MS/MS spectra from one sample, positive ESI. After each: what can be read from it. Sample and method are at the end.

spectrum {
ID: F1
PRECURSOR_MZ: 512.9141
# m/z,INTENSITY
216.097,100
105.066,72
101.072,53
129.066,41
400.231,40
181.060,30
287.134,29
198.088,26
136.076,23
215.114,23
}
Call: By mass alone: 136.076 C8H10NO+, 129.066 C5H9N2O2+, 105.066 C3H9N2O2+. Often a marker: 136.076 (tyrosine immonium); isomers are possible. No confident formula. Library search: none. tR 2.8 min.

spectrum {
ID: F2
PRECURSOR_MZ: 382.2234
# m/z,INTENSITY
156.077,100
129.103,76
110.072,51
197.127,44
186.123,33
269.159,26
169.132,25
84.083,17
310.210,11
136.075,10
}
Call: By mass alone: 156.077 C6H10N3O2+, 129.103 C6H13N2O+. No confident formula. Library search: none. tR 2.8 min.

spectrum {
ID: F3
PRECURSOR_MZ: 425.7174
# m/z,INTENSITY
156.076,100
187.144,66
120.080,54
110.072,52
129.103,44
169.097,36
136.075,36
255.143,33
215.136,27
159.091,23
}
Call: By mass alone: 169.097 C8H13N2O2+, 156.076 C6H10N3O2+, 120.080 C8H10N+. Often a marker: 120.080 (phenylalanine immonium); isomers are possible. No confident formula. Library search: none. tR 3.2 min.

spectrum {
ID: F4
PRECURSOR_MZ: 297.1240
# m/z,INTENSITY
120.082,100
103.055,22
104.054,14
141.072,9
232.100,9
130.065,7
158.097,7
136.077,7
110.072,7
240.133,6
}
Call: Ion formula probably C14H21N2O3S+. tR 3.2 min.

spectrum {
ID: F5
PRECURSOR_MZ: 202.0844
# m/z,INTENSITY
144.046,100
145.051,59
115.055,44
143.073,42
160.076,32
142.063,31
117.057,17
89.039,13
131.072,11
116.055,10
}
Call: Composition C12H12NO2+; not identified further. Another ion of the same compound would help confirm this. tR 3.3 min.

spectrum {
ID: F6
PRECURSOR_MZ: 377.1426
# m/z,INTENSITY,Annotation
243.085,100,C9H13N3O5+•
172.086,31,C10H10N3+
216.080,28,
200.125,15,
198.064,14,C8H10N2O4+•
377.142,12,precursor
244.086,12,
185.102,12,
186.123,12,
110.073,10,
}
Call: [M+H]+ of C17H20N4O6; best candidate, uncertain: Riboflavin, Cc1cc2nc3c(=O)[nH]c(=O)nc-3n(CC(O)C(O)C(O)CO)c2cc1C. Class: Pteridines and derivatives. tR 3.2 min.
Chance of each structure for C17H20N4O6 [M+H]+: Riboflavin, Cc1cc2nc3c(=O)[nH]c(=O)nc-3n(CC(O)C(O)C(O)CO)c2cc1C, p=58%; Cc1ccc2c(nc3c(=O)[nH]c(=O)nc-3n2CC(O)C(O)C(O)CO)c1C, p=7%; none of these, p=35%

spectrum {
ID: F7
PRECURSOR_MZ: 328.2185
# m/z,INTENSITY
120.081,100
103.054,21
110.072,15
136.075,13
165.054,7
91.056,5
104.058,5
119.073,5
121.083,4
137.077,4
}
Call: By mass alone: 120.081 C8H10N+, 110.072 C5H8N3+, 103.054 C8H7+. Often a marker: 120.081 (phenylalanine immonium), 110.072 (histidine immonium); isomers are possible. No confident formula. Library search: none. tR 3.0 min.

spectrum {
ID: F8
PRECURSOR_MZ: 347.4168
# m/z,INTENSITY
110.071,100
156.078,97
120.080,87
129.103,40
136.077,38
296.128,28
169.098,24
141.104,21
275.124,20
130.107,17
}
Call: By mass alone: 129.103 C6H13N2O+, 120.080 C8H10N+, 110.071 C5H8N3+. Often a marker: 120.080 (phenylalanine immonium), 110.071 (histidine immonium); isomers are possible. No confident formula. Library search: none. tR 2.9 min.

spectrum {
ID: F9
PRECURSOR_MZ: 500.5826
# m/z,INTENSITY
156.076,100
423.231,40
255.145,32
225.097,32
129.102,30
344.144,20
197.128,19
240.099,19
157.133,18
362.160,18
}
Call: By mass alone: 129.102 C6H13N2O+. No confident formula. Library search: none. tR 3.0 min.

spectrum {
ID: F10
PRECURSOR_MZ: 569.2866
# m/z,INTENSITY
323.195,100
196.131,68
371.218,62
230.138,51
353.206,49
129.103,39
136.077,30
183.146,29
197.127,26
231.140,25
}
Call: No confident formula. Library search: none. tR 2.9 min.

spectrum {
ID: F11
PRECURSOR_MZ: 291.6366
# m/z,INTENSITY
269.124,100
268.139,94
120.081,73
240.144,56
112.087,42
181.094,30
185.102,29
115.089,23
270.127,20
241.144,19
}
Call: No confident formula. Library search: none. tR 3.1 min.

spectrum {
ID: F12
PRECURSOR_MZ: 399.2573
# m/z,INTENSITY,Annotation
183.149,100,C10H19N2O+
110.071,43,C5H8N3+
120.081,42,C8H10N+
184.151,23,
211.144,21,C11H19N2O2+
84.082,19,C5H10N+
86.097,16,C5H12N+
129.101,13,
189.123,12,C8H17N2O3+
199.181,12,C11H23N2O+
}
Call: Likely formula C19H34N4O5 ([M+H]+, ion C19H35N4O5+). Class: Polypeptides. This scan alone may not settle the call. tR 3.2 min.

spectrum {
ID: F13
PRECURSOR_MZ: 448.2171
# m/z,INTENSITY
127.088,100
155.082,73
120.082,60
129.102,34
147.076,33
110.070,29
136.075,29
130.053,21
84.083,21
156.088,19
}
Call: By mass alone: 155.082 C7H11N2O2+, 129.102 C6H13N2O+. No confident formula. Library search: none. tR 2.9 min.

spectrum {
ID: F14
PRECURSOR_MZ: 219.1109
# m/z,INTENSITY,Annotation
144.044,100,C9H6NO+
160.075,83,C10H10NO+
132.081,71,C9H10N+
117.057,66,C8H7N+•
143.074,64,
115.055,56,C9H7+
145.051,51,
130.064,44,C9H8N+
142.065,32,C10H8N+
159.092,24,C10H11N2+
}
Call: Likely formula C12H14N2O2 ([M+H]+, ion C12H15N2O2+). tR 3.3 min.

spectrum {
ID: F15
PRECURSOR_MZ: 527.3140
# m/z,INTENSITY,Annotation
208.108,100,C10H14N3O2+
209.091,42,C8H11N5O2+•
180.112,34,
181.098,27,C9H13N2O2+
509.306,26,C24H41N6O6+
110.072,23,C5H8N3+
183.149,19,C10H19N2O+
322.177,19,C16H24N3O4+
86.099,18,
199.182,17,
}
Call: Ion formula probably C24H43N6O7+. tR 3.1 min.

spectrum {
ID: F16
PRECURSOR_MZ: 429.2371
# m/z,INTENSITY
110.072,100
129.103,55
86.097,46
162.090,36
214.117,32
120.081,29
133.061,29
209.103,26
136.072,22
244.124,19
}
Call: By mass alone: 120.081 C8H10N+, 86.097 C5H12N+. Often a marker: 120.081 (phenylalanine immonium), 86.097 (leucine or isoleucine immonium); isomers are possible. No confident formula. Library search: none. tR 3.0 min.

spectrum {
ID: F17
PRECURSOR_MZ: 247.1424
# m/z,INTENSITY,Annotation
155.118,100,C8H15N2O+
146.035,97,C9H6O2+•
120.056,61,C8H8O+•
112.111,44,C7H14N+
119.049,38,C8H7O+
118.042,33,C8H6O+•
147.046,27,
145.029,26,C9H5O2+
91.055,22,
237.088,20,
}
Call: Ion formula probably C14H19N2O2+. This scan alone may not settle the call. tR 3.3 min.

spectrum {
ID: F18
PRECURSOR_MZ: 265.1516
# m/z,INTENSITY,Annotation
120.081,100,C8H10N+
103.055,56,C8H7+
110.069,11,
93.072,10,
91.058,8,
150.066,6,
84.081,6,C5H10N+
203.091,5,
211.040,5,
133.062,5,C4H9N2O3+
}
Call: Likely formula C14H20N2O3 ([M+H]+, ion C14H21N2O3+). Class: Carboxylic acids and derivatives. This scan alone may not settle the call. tR 2.7 min.

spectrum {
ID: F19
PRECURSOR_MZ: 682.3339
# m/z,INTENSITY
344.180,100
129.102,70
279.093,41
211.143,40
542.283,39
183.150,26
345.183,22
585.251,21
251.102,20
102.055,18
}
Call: By mass alone: 102.055 C4H8NO2+. No confident formula. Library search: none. tR 3.3 min.

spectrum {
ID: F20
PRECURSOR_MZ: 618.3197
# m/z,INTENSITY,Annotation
261.118,100,C7H15N7O4+•
211.143,94,C9H17N5O+•
618.325,80,precursor
505.243,65,
183.149,64,C10H19N2O+
217.133,60,C13H17N2O+
540.004,57,
245.128,47,C12H15N5O+•
359.171,39,
129.100,38,
}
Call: Likely formula C29H43N7O8 ([M+H]+, ion C29H44N7O8+). Class: Polypeptides. This scan alone may not settle the call. tR 3.3 min.
Chance of each structure for C29H43N7O8 [M+H]+: CCC(C)C(N)C(=O)N1CCCC1C(=O)NC(Cc1ccccc1)C(=O)NC(CC(N)=O)C(=O)NC(CCC(N)=O)C(=O)O (in silico), p=10%; none of these, p=90%

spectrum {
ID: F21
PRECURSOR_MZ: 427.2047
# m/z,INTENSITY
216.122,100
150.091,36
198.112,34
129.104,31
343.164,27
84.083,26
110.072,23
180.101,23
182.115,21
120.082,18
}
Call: By mass alone: 150.091 C9H12NO+, 110.072 C5H8N3+. Often a marker: 110.072 (histidine immonium); isomers are possible. No confident formula. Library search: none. tR 2.8 min.

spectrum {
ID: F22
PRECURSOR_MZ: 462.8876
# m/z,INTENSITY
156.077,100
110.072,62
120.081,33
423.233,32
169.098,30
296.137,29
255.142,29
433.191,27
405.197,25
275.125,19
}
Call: By mass alone: 169.098 C8H13N2O2+, 120.081 C8H10N+. Often a marker: 120.081 (phenylalanine immonium); isomers are possible. No confident formula. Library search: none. tR 2.9 min.

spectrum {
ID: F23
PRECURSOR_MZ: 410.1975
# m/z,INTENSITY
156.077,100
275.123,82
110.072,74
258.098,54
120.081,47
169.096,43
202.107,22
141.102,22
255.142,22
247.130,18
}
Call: By mass alone: 156.077 C6H10N3O2+, 120.081 C8H10N+. Often a marker: 120.081 (phenylalanine immonium); isomers are possible. No confident formula. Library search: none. tR 2.9 min.

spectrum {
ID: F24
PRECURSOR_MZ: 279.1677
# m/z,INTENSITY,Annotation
120.081,100,C8H10N+
86.097,41,C5H12N+
103.055,14,C8H7+
121.085,13,
93.070,10,C7H9+
84.081,7,C5H10N+
107.050,7,
131.048,5,
104.060,4,
87.095,4,
}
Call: Tentatively H-Leu-Phe-OH, CC(C)CC(N)C(=O)NC(Cc1ccccc1)C(=O)O or a related isomer (C15H22N2O3, [M+H]+). Class: Carboxylic acids and derivatives. This scan alone may not settle the call. tR 3.3 min.
Chance of each structure for C15H22N2O3 [M+H]+: H-Phe-Leu-OH, CC(C)CC(NC(=O)C(N)Cc1ccccc1)C(=O)O, p=4%; H-Leu-Phe-OH, CC(C)CC(N)C(=O)NC(Cc1ccccc1)C(=O)O, p=4%; Phenylalanylisoleucine, CCC(C)C(NC(=O)C(N)Cc1ccccc1)C(=O)O, p=3%; none of these, p=89%

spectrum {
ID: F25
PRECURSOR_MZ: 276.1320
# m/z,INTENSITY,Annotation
146.060,100,C9H8NO+
188.069,92,
144.079,48,
118.066,37,C8H8N+
130.064,33,C9H8N+
110.072,30,C5H8N3+
143.074,27,C10H9N+•
159.094,26,
170.063,25,
132.080,18,C9H10N+
}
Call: Tentatively Alanyl-tryptophan, CC(N)C(=O)NC(Cc1c[nH]c2ccccc12)C(=O)O or a related isomer (C14H17N3O3, [M+H]+). Class: Carboxylic acids and derivatives. tR 2.9 min.
Chance of each structure for C14H17N3O3 [M+H]+: Alanyl-tryptophan, CC(N)C(=O)NC(Cc1c[nH]c2ccccc12)C(=O)O, p=68%; none of these, p=32%

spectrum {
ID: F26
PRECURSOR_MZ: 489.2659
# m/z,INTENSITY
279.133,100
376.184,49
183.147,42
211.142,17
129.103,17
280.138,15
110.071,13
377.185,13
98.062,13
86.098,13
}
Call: Ion formula probably C25H37N4O6+. This scan alone may not settle the call. tR 3.3 min.

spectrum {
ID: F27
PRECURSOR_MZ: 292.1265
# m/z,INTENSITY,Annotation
146.061,100,C9H8NO+
188.070,73,C11H10NO2+
144.080,44,
118.066,41,
132.081,38,C9H10N+
170.061,20,C11H8NO+
142.066,17,C10H8N+
110.072,14,C5H8N3+
130.065,12,C9H8N+
143.073,11,C10H9N+•
}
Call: Tentatively NC(CO)C(=O)NC(Cc1c[nH]c2ccccc12)C(=O)O or a related isomer (C14H17N3O4, [M+H]+). Class: Carboxylic acids and derivatives. tR 2.8 min.
Chance of each structure for C14H17N3O4 [M+H]+: NC(CO)C(=O)NC(Cc1c[nH]c2ccccc12)C(=O)O, p=64%; none of these, p=36%

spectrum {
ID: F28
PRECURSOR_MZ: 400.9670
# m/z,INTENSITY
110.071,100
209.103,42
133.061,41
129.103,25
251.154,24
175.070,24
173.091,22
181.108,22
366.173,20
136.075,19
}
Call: No confident formula. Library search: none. tR 2.9 min.

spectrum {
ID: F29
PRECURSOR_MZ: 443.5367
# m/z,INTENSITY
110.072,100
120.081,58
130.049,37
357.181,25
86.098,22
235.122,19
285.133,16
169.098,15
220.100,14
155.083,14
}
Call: By mass alone: 169.098 C8H13N2O2+, 120.081 C8H10N+. Often a marker: 120.081 (phenylalanine immonium); isomers are possible. No confident formula. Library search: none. tR 3.4 min.

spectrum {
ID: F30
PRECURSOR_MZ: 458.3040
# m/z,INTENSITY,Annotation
197.104,100,C8H13N4O2+
458.308,47,precursor
214.129,37,
345.222,24,
155.080,24,C5H9N5O+•
232.139,22,
136.074,19,C6H8N4+•
110.072,17,C5H8N3+
169.101,17,C13H13+
129.101,15,
}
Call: Likely formula C20H39N7O5 ([M+H]+, ion C20H40N7O5+). This scan alone may not settle the call. tR 3.0 min.

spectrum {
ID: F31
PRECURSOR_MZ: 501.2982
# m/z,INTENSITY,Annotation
239.112,100,C9H19O7+
240.096,73,
211.116,56,
128.082,56,C5H10N3O+
129.065,52,
146.093,50,C5H12N3O2+
212.100,49,
257.123,42,
197.128,29,
129.103,26,C6H13N2O+
}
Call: Likely formula C22H40N6O7 ([M+H]+, ion C22H41N6O7+). Class: Polypeptides. tR 3.3 min.

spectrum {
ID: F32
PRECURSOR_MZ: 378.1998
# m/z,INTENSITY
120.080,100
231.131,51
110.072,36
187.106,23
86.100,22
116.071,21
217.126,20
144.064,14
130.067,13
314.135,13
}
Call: Likely formula C19H27N3O5 ([M+H]+, ion C19H28N3O5+). tR 3.3 min.

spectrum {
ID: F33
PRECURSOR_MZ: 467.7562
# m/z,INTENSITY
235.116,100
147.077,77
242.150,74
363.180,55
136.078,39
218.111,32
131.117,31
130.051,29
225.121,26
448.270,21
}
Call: By mass alone: 147.077 C5H11N2O3+. No confident formula. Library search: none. tR 2.8 min.

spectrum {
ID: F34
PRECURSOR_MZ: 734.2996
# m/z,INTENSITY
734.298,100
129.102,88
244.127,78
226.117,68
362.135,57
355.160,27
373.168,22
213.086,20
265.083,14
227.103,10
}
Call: No confident formula. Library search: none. tR 2.8 min.

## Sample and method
Sample origin: Mus musculus
MS platform: maXis 4G
Extract: methanol-water (7:3)
Material: stomach
Treatment: vehicle
Data set: Bile acids gavage experiment
